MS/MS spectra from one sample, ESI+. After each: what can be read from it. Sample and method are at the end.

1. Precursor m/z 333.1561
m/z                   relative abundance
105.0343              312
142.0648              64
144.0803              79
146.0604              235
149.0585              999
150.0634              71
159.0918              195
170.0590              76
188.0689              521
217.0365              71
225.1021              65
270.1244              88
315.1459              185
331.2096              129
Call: Losses from the precursor: H2O to 315.1459. Fragments with one fitting formula: 159.0918 C10H11N2+, 144.0803 C10H10N+, 142.0648 C10H8N+. Commonly read as 159.0918 (tryptophan immonium), though other structures fit. No confident formula. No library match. tR 1.4 min.

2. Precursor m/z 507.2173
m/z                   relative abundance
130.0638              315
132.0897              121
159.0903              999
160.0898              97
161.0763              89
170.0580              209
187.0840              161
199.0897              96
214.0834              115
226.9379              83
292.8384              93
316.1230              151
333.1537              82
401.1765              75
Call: No confident formula. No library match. tR 2.1 min.

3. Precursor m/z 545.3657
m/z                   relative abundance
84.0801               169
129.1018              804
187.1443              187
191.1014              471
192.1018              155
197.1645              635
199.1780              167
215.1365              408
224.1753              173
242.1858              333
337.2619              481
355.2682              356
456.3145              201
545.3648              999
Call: Fragments with one fitting formula: 84.0801 C5H10N+. Commonly read as 84.0801 (lysine or pipecolate immonium), though other structures fit. No confident formula. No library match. tR 2.6 min.

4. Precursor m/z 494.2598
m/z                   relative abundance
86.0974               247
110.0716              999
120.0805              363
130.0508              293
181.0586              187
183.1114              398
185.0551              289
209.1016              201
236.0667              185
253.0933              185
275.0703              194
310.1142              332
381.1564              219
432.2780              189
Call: Fragments with one fitting formula: 120.0805 C8H10N+. Commonly read as 120.0805 (phenylalanine immonium), though other structures fit. No confident formula. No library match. tR 2.9 min.

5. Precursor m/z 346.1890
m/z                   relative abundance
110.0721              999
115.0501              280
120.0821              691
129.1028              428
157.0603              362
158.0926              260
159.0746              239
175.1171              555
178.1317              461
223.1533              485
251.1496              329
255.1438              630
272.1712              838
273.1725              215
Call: Fragments with one fitting formula: 157.0603 C6H9N2O3+, 115.0501 C4H7N2O2+. No confident formula. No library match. tR 2.9 min.

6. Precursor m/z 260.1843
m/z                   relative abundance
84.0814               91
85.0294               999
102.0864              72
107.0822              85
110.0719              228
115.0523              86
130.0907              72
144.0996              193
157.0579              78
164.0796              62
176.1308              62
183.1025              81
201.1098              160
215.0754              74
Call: Ion formula probably C13H26NO4+. tR 3.0 min.

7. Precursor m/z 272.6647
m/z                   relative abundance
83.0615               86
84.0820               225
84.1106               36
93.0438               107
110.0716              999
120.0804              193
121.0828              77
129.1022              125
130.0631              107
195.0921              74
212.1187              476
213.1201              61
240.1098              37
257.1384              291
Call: No confident formula. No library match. tR 3.0 min.

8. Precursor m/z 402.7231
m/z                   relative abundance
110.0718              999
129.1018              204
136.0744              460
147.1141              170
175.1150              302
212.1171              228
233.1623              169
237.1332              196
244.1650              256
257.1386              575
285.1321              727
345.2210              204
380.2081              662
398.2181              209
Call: No confident formula. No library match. tR 3.0 min.

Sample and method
Organism or sample type: Mus musculus
Instrument: impact
Sample: health: colorectal cancer; extract: methanol-water (1:1); method: C18 RP-UHPLC, Bruker Maxis Impact, positive ESI; material: caecum tissue
Study: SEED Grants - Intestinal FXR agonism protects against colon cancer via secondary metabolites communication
